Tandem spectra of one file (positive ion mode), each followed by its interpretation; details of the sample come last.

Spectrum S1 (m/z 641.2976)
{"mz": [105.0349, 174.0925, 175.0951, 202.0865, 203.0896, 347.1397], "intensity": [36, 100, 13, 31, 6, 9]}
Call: Likely formula C36H40N4O7 ([M+H]+, ion C36H41N4O7+). RT 5.1 min.
Fragment ions: 105.0349 C7H5O+; 174.0925 C11H12NO+; 202.0865 C12H12NO2+; 347.1397 C21H19N2O3+

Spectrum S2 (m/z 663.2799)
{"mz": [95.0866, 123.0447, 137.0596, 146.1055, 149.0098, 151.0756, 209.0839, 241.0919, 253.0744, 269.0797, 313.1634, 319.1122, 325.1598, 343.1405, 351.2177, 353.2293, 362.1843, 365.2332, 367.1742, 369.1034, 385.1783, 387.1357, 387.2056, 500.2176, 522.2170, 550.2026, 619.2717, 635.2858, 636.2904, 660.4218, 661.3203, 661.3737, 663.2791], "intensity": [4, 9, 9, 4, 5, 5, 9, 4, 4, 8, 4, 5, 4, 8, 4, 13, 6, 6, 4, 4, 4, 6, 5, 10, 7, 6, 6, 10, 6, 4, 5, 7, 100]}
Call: Likely formula C36H40N4O7 ([M+Na]+, ion C36H40N4NaO7+). Another ion of the same compound would help confirm this. RT 5.1 min.
Fragment ions: 95.0866 C7H11+; 123.0447 C7H7O2+; 137.0596 C8H9O2+; 151.0756 C9H11O2+; 209.0839 C12H9N4+; 241.0919 C7H14N4NaO4+; 362.1843 C20H25N3NaO2+; 369.1034 C24H14N2NaO+; 500.2176 C27H31N3NaO5+; 619.2717 C35H38N3NaO6+•; 635.2858 C35H40N4NaO6+; 663.2791 precursor

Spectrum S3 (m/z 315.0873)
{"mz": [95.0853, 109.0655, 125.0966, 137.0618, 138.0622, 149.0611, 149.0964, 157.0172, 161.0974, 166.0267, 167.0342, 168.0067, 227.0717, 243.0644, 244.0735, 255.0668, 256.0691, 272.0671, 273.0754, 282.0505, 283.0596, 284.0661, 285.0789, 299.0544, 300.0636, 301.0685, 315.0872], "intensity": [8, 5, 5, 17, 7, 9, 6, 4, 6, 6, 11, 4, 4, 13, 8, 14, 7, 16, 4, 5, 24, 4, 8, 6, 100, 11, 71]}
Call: Likely formula C17H14O6 ([M+H]+, ion C17H15O6+). RT 5.4 min.
Fragment ions: 109.0655 C7H9O+; 149.0611 C9H9O2+; 167.0342 C8H7O4+; 227.0717 C14H11O3+; 255.0668 C15H11O4+; 285.0789 C16H13O5+; 300.0636 C16H12O6+•; 315.0872 precursor

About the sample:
Organism: Ceratotherium simum simum
MS platform: maXis
Preparation in this study: Fecal extracts from a standard methanol extraction; C18 reversed-phase UHPLC with positive-mode LC-MS/MS on a Bruker maXis Impact.
Study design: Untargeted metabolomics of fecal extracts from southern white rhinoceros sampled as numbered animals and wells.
Run details: material: feces; method: C18 RP-UHPLC, positive mode, Bruker maXis Impact; extract: methanol
Project: SD Zoo - TheWilds - Maxis
Keywords: Rhino, fecal
